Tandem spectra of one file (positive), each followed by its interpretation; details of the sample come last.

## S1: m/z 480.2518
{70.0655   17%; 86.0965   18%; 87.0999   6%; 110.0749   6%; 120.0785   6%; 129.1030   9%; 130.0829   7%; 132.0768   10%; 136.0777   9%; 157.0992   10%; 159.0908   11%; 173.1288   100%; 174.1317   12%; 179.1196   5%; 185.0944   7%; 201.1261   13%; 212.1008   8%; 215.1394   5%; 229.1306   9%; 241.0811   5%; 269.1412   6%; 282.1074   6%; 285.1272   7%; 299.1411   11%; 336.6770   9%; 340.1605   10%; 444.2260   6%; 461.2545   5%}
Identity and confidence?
Low-mass fragments fit 173.1288 C8H17N2O2+, 129.1030 C6H13N2O+, 86.0965 C5H12N+, 70.0655 C4H8N+. Eluted at 3.0 min.

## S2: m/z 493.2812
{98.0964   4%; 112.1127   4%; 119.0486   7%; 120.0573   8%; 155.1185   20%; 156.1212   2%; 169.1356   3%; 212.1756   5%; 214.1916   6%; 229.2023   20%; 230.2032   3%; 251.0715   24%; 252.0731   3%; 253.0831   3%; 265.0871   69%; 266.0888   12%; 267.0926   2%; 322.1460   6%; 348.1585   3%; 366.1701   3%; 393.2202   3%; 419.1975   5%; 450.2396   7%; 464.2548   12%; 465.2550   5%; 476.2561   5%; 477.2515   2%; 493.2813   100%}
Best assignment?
[M+H]+ of C28H36N4O4; a weak lead is O=C1C2c3cc(ccc3OC2c2ccc(O)cc2)C2CC(O)=NCCCN1CCCCNCCCN2 or something close to it. Eluted at 3.1 min.
Peak formulas, by exact mass: m/z 98.0964 C6H12N+; m/z 112.1127 C7H14N+; m/z 119.0486 C8H7O+; m/z 120.0573 C8H8O+•; m/z 155.1185 C8H15N2O+; m/z 212.1756 C11H22N3O+; m/z 214.1916 C11H24N3O+; m/z 229.2023 C11H25N4O+; m/z 251.0715 C16H11O3+; m/z 265.0871 C17H13O3+; m/z 366.1701 C22H24NO4+; m/z 419.1975 C25H27N2O4+ (C3H10N2 lost); m/z 450.2396 C26H32N3O4+ (C2H5N lost); m/z 464.2548 C27H34N3O4+ (CH3N lost); m/z 476.2561 C28H34N3O4+ (NH3 lost); m/z 493.2813 C28H37N4O4+ precursor
Chance of each structure for C28H36N4O4 [M+H]+: O=C1C2c3cc(ccc3OC2c2ccc(O)cc2)C2CC(O)=NCCCN1CCCCNCCCN2 0.35; O=C1CC2NCCCNCCCCN(CCCN1)C(=O)C=Cc1ccc(O)c(c1)Oc1ccc2cc1 0.12; O=C1CC2NCCCNCCCCN(CCCN1)C(=O)C1c3c(cccc32)OC1c1ccc(O)cc1 0.11; O=C1CC2NCCCCNCCCN(CCCN1)C(=O)C1c3cc2ccc3OC1c1ccc(O)cc1 0.06; something else 0.36

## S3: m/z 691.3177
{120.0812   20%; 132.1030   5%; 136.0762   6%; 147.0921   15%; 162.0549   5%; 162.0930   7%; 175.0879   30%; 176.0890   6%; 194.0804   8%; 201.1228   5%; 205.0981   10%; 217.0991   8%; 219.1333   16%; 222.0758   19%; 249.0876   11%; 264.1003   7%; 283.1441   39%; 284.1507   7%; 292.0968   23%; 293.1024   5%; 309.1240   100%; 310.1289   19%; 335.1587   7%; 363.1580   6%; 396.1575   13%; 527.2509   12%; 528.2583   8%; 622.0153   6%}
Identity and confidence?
Best ion formula, uncertain: C33H47N4O12+. Eluted at 3.2 min.
Peak formulas, by exact mass: m/z 120.0812 C8H10N+; m/z 132.1030 C6H14NO2+; m/z 136.0762 C8H10NO+; m/z 147.0921 C9H11N2+; m/z 162.0549 C9H8NO2+; m/z 175.0879 C10H11N2O+; m/z 201.1228 C9H17N2O3+; m/z 205.0981 C11H13N2O2+; m/z 222.0758 C11H12NO4+; m/z 249.0876 C12H13N2O4+; m/z 283.1441 C17H19N2O2+; m/z 284.1507 C14H22NO5+; m/z 292.0968 C18H14NO3+; m/z 309.1240 C18H17N2O3+

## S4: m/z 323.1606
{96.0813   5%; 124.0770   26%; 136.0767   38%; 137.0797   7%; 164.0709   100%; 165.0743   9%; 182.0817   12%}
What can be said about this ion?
Best ion formula, uncertain: C16H23N2O5+. Eluted at 3.3 min.
Peak formulas, by exact mass: m/z 96.0813 C6H10N+; m/z 136.0767 C8H10NO+; m/z 164.0709 C9H10NO2+; m/z 182.0817 C9H12NO3+

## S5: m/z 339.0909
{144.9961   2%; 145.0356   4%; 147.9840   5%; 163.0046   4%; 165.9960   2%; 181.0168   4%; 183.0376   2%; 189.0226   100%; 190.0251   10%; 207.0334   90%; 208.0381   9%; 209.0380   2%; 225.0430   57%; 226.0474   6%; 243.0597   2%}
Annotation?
Reads as siloxane background ion. Eluted at 4.0 min.

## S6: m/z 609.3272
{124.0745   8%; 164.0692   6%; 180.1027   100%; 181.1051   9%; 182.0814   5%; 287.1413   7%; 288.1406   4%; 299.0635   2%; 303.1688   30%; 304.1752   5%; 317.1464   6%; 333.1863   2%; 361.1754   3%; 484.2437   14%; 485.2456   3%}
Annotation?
Ion C33H45N4O7+, likely [M+H]+ of C33H44N4O7; structure open. Class: Tetrapyrroles and derivatives. Eluted at 4.6 min.
Peak formulas, by exact mass: m/z 180.1027 C10H14NO2+; m/z 182.0814 C9H12NO3+; m/z 317.1464 C12H21N4O6+; m/z 484.2437 C26H34N3O6+
Chance of each structure for C33H44N4O7 [M+H]+: CCC1=C(C)C(Cc2[nH]c(Cc3[nH]c(CC4NC(=O)C(C)=C4CCO)c(C)c3CCC(=O)O)c(CCC(=O)O)c2C)NC1=O 0.30; CC=C1C(=O)NC(Cc2[nH]c(Cc3[nH]c(=CC4NC(=O)C(C)C4CC)c(=CO)c3CCC(=O)O)c(CCC(=O)O)c2C)C1C 0.04; CCC1C(=O)NC(Cc2[nH]c(Cc3[nH]c(C=C4NC(=O)C(C)C4CC)c(C)c3CCC(=O)O)c(CCC(=O)O)c2C)C1=CO 0.04; something else 0.62

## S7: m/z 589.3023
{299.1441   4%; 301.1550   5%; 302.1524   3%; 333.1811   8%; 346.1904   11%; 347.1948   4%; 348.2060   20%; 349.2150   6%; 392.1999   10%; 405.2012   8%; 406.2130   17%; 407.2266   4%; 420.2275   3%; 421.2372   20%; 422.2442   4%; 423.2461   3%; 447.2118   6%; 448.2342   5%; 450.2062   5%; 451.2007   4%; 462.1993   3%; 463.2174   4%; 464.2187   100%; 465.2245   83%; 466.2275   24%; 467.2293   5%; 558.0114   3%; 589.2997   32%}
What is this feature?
Ion C33H41N4O6+, likely [M+H]+ of C33H40N4O6; structure open. Class: Tetrapyrroles and derivatives. Eluted at 4.7 min.
Peak formulas, by exact mass: m/z 301.1550 C17H21N2O3+; m/z 333.1811 C18H25N2O4+; m/z 346.1904 C19H26N2O4+•; m/z 348.2060 C19H28N2O4+•; m/z 405.2012 C21H29N2O6+; m/z 406.2130 C24H28N3O3+; m/z 421.2372 C27H33O4+; m/z 422.2442 C25H32N3O3+; m/z 450.2062 C30H28NO3+; m/z 464.2187 C26H30N3O5+; m/z 589.2997 C33H41N4O6+ precursor
Chance of each structure for C33H40N4O6 [M+H]+: CC=C1C(=CC2=NC(=Cc3[nH]c(CC4NC(=O)C(CC)=C4C)c(C)c3CCC(=O)O)C(CCC(=O)O)=C2C)NC(=O)C1C (in silico) 0.13; something else 0.87

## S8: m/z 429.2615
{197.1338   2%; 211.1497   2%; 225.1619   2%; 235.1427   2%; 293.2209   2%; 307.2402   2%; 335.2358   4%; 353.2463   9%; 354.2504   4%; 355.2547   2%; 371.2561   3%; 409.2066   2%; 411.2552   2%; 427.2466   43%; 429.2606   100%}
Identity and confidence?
Composition C24H38NaO5+; not identified further. Eluted at 5.0 min.

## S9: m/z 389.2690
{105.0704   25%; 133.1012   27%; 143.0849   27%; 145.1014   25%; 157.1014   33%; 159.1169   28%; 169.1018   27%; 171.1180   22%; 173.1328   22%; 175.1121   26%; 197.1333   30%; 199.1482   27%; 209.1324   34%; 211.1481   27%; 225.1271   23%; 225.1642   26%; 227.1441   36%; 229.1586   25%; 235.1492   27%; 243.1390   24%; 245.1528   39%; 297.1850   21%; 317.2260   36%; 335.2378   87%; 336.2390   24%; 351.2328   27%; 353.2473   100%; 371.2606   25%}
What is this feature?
Likely CC(CCC(=O)O)C1CCC2C3C(O)C(O)C4CC(O)CCC4(C)C3CC(O)C12C or a close isomer (C24H40O6, [M+H-2H2O]+). Class: Steroids and steroid derivatives. Eluted at 5.0 min.
Peak formulas, by exact mass: m/z 105.0704 C8H9+; m/z 133.1012 C10H13+; m/z 143.0849 C11H11+; m/z 145.1014 C11H13+; m/z 157.1014 C12H13+; m/z 159.1169 C12H15+; m/z 169.1018 C13H13+; m/z 171.1180 C13H15+; m/z 173.1328 C13H17+; m/z 175.1121 C12H15O+; m/z 197.1333 C15H17+; m/z 199.1482 C15H19+; m/z 209.1324 C16H17+; m/z 211.1481 C16H19+; m/z 225.1642 C17H21+; m/z 227.1441 C16H19O+; m/z 229.1586 C16H21O+; m/z 243.1390 C16H19O2+; m/z 317.2260 C24H29+ (H8O4 lost); m/z 335.2378 C24H31O+ (3 H2O lost); m/z 353.2473 C24H33O2+ (2 H2O lost)
Chance of each structure: 3beta,7alpha,12alpha-Trihydroxychol-5-en-24-oic Acid, CC(CCC(=O)O)C1CCC2C3C(O)C=C4CC(O)CCC4(C)C3CC(O)C12C as [M+H-H2O]+ 0.11; CC(CCC(=O)O)C1CCC2C3C(O)C(O)C4CC(O)CCC4(C)C3CC(O)C12C as [M+H-2H2O]+ 0.05; CC(CCC(=O)O)C1CCC2C3C(=O)C(O)C4CC(O)CCC4(C)C3CCC12C as [M+H-H2O]+ 0.04; something else 0.80

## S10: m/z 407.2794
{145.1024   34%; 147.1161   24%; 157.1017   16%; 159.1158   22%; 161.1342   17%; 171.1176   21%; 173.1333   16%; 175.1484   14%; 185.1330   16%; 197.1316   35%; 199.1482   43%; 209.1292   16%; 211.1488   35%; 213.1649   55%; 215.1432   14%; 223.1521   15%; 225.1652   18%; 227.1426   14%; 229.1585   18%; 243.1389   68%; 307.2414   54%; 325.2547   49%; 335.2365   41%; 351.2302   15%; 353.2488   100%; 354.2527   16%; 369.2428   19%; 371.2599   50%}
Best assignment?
[M+H]+ of C24H38O5, probably 3-alpha-7-beta-12-keto, CC(CCC(=O)O)C1CCC2C3C(O)CC4CC(O)CCC4(C)C3CC(=O)C12C. Class: Steroids and steroid derivatives. Eluted at 5.0 min.
Peak formulas, by exact mass: m/z 145.1024 C11H13+; m/z 157.1017 C12H13+; m/z 171.1176 C13H15+; m/z 173.1333 C13H17+; m/z 175.1484 C13H19+; m/z 185.1330 C14H17+; m/z 199.1482 C15H19+; m/z 211.1488 C16H19+; m/z 213.1649 C16H21+; m/z 215.1432 C15H19O+; m/z 229.1585 C16H21O+; m/z 335.2365 C24H31O+ (H8O4 lost); m/z 353.2488 C24H33O2+ (3 H2O lost); m/z 371.2599 C24H35O3+ (2 H2O lost)
Chance of each structure for C24H38O5 [M+H]+: 3-alpha-7-beta-12-keto, CC(CCC(=O)O)C1CCC2C3C(O)CC4CC(O)CCC4(C)C3CC(=O)C12C 0.78; CC(CCC(=O)O)C1CC(=O)C2C3CCC4CC(O)CCC4(C)C3CC(O)C12C 0.03; something else 0.19

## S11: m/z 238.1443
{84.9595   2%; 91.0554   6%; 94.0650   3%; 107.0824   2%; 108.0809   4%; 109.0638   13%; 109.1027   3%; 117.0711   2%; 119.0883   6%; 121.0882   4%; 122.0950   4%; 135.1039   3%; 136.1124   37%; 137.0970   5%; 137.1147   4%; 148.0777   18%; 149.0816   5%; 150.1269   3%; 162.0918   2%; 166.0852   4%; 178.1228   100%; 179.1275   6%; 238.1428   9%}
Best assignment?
Ion C13H20NO3+, likely [M+H]+ of C13H19NO3; structure open. A better scan would help confirm this. Eluted at 5.0 min.
Peak formulas, by exact mass: m/z 91.0554 C7H7+; m/z 136.1124 C9H14N+; m/z 137.0970 C9H13O+; m/z 178.1228 C11H16NO+ (C2H4O2 lost); m/z 238.1428 C13H20NO3+ precursor

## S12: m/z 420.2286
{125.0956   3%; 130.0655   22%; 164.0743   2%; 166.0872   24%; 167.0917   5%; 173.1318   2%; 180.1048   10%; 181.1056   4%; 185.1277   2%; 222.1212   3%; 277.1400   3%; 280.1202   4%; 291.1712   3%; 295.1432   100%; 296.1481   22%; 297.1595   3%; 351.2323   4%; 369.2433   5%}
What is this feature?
Best ion formula, uncertain: C25H30N3O3+. Another ion of the same compound would help confirm this. Eluted at 5.1 min.

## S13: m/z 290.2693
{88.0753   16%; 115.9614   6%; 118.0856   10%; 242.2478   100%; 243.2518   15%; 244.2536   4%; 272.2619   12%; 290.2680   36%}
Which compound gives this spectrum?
Best ion formula, uncertain: C16H36NO3+. Eluted at 5.3 min.
Peak formulas, by exact mass: m/z 88.0753 C4H10NO+; m/z 118.0856 C5H12NO2+; m/z 242.2478 C15H32NO+ (CH4O2 lost); m/z 290.2680 C16H36NO3+ precursor
Chance of each structure for C16H36NO3 [M]+: dodecyl-hydroxy-bis(2-hydroxyethyl)azanium, CCCCCCCCCCCC[N+](O)(CCO)CCO 0.43; something else 0.57

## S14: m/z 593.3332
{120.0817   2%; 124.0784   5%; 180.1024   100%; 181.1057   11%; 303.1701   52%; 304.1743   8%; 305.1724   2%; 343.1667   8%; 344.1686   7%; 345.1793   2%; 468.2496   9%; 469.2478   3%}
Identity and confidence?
Tentatively Urobilinogen, CCC1=C(C)C(Cc2[nH]c(Cc3[nH]c(CC4NC(=O)C(C)=C4CC)c(C)c3CCC(=O)O)c(CCC(=O)O)c2C)NC1=O (C33H44N4O6, [M+H]+). Class: Tetrapyrroles and derivatives. Eluted at 5.4 min.
Peak formulas, by exact mass: m/z 180.1024 C10H14NO2+; m/z 303.1701 C17H23N2O3+; m/z 343.1667 C19H23N2O4+; m/z 468.2496 C26H34N3O5+
Chance of each structure for C33H44N4O6 [M+H]+: Urobilinogen, CCC1=C(C)C(Cc2[nH]c(Cc3[nH]c(CC4NC(=O)C(C)=C4CC)c(C)c3CCC(=O)O)c(CCC(=O)O)c2C)NC1=O 0.69; CCC1=C(C)C(Cc2[nH]c(Cc3[nH]c(CC4NC(=O)C(CC)=C4C)c(C)c3CCC(=O)O)c(CCC(=O)O)c2C)NC1=O 0.06; something else 0.25

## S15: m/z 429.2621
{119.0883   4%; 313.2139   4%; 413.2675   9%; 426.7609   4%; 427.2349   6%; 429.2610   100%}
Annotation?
Composition C24H38NaO5+; not identified further. Eluted at 5.5 min.

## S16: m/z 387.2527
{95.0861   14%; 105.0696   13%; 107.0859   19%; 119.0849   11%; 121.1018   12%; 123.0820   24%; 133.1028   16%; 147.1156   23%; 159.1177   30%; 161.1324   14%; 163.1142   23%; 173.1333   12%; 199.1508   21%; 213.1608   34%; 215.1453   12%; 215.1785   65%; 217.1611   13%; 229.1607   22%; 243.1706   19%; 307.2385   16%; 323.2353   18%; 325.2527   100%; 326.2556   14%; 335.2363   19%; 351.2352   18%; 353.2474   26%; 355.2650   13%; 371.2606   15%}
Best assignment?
Composition C24H35O4+; not identified further. A better scan would help confirm this. Eluted at 5.7 min.

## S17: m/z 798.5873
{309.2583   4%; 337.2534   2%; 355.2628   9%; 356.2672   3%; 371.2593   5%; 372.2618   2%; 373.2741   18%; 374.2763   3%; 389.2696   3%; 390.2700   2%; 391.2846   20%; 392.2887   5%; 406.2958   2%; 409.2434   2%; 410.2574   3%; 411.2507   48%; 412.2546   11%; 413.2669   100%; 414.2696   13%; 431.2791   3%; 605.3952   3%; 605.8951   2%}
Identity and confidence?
Best ion formula, uncertain: C48H80NO8+. Another ion of the same compound would help confirm this. Eluted at 5.8 min.

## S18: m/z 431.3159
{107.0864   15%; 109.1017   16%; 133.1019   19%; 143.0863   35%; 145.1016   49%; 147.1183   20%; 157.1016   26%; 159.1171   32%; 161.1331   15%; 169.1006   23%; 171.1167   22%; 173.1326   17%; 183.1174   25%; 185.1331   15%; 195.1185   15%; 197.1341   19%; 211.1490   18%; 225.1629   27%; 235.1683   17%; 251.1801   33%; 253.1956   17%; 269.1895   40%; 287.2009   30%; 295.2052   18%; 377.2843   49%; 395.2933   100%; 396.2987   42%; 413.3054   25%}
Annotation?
Composition C27H43O4+; not identified further. Class: Steroids and steroid derivatives. Eluted at 5.8 min.
Peak formulas, by exact mass: m/z 107.0864 C8H11+; m/z 109.1017 C8H13+; m/z 133.1019 C10H13+; m/z 143.0863 C11H11+; m/z 145.1016 C11H13+; m/z 157.1016 C12H13+; m/z 159.1171 C12H15+; m/z 161.1331 C12H17+; m/z 169.1006 C13H13+; m/z 171.1167 C13H15+; m/z 173.1326 C13H17+; m/z 183.1174 C14H15+; m/z 185.1331 C14H17+; m/z 211.1490 C16H19+; m/z 253.1956 C19H25+; m/z 269.1895 C19H25O+; m/z 287.2009 C19H27O2+; m/z 377.2843 C27H37O+ (3 H2O lost); m/z 413.3054 C27H41O3+ (H2O lost)
Chance of each structure: CC(CCCC(C)C1CCC2C3C(O)CC4CC(O)C(O)CC4(C)C3CC(O)C12C)C(=O)O as [M+H-2H2O]+ 0.13; CC1=C(CCC(C)CO)OC2CC3C4CCC5CC(O)CCC5(C)C4CC(=O)C3(C)C12 as [M+H]+ 0.05; something else 0.82

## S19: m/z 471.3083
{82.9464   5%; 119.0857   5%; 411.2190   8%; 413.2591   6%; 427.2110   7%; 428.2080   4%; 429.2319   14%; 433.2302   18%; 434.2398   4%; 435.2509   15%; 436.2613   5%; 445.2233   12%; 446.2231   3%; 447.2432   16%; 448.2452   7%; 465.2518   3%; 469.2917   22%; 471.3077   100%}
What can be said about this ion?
Composition C27H44NaO5+; not identified further. Another ion of the same compound would help confirm this. Eluted at 5.9 min.

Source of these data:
Organism: Acinonyx jubatus
Instrument: maXis
Time: Day 2
Method: C18 positive ESI maXis
Material: feces
Treatment: diet change to new meat diet
Health: healthy
Title: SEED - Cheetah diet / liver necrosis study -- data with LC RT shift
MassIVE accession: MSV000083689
